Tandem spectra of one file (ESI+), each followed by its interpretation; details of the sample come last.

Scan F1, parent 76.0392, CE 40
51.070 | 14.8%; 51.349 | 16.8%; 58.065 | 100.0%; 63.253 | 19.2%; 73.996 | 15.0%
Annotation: Tentative composition C2H6NO2+. Some main peaks are unassigned, so the spectrum may be mixed. Observed at 12.6 min.

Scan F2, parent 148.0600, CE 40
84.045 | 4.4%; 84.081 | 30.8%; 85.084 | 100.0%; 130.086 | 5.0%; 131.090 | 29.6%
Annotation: Ion formula C5H10NO4+; adduct and structure open. Some main peaks are unassigned, so the spectrum may be mixed. The spectrum may be mixed. Observed at 12.6 min.

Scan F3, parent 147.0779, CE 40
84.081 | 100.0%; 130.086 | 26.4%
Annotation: By mass alone: 84.081 C5H10N+. Formula: undetermined. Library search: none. The spectrum may be mixed. Observed at 12.7 min.

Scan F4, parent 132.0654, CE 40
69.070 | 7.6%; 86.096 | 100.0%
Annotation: Ion formula C5H10NO3+; adduct and structure open. A better scan would help confirm this. Some main peaks are unassigned, so the spectrum may be mixed. The spectrum may be mixed. Observed at 12.8 min.

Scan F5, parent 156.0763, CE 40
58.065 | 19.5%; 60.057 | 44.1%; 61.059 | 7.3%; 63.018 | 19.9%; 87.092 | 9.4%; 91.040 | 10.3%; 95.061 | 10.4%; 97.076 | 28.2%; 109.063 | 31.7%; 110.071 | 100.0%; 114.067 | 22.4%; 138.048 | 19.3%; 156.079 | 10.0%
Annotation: Likely histidine, NC(Cc1c[nH]cn1)C(=O)O (C6H9N3O2, [M+H]+). The spectrum may be mixed. Observed at 12.9 min.
Ranked candidates for C6H9N3O2 [M+H]+: 0.82 histidine, NC(Cc1c[nH]cn1)C(=O)O; 0.18 not listed
Fragment ions: 156.079 = precursor; 114.067 = C4H8N3O+ (loss of C2H2O); 110.071 = C5H8N3+ histidine immonium; 109.063 = C5H7N3+•; 97.076 = C5H9N2+ (loss of CHNO2); 95.061 = C5H7N2+ (loss of CH3NO2); 58.065 = C3H8N+ (loss of C3H2N2O2)

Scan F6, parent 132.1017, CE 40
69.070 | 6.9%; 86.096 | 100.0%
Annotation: [M+H]+ of C6H13NO2; a weak lead is Isoleucine, CCC(C)C(N)C(=O)O or something close to it. Observed at 12.9 min.
Ranked candidates for C6H13NO2 [M+H]+: 0.26 Isoleucine, CCC(C)C(N)C(=O)O; 0.09 Leucine, CC(C)CC(N)C(=O)O; 0.03 Norleucine, CCCCC(N)C(=O)O; 0.62 not listed
Fragment ions: 86.096 = C5H12N+ (loss of CH2O2); 69.070 = C5H9+ (loss of CH5NO2)

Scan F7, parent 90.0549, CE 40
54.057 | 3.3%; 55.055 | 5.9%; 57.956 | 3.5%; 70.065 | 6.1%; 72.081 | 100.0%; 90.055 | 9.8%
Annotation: Ion formula C3H8NO2+; adduct and structure open. Some main peaks are unassigned, so the spectrum may be mixed. Observed at 13.0 min.

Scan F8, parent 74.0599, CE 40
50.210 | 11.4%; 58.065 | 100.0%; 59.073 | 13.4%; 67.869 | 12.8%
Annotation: Ion formula C3H8NO+; adduct and structure open. Observed at 13.0 min.

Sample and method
Sample origin: Mus musculus
MS platform: Thermo Q Exactive Orbitrap
Treatment: vehicle (saline, oral gavage)
Time: 2 hours after treatment
Material: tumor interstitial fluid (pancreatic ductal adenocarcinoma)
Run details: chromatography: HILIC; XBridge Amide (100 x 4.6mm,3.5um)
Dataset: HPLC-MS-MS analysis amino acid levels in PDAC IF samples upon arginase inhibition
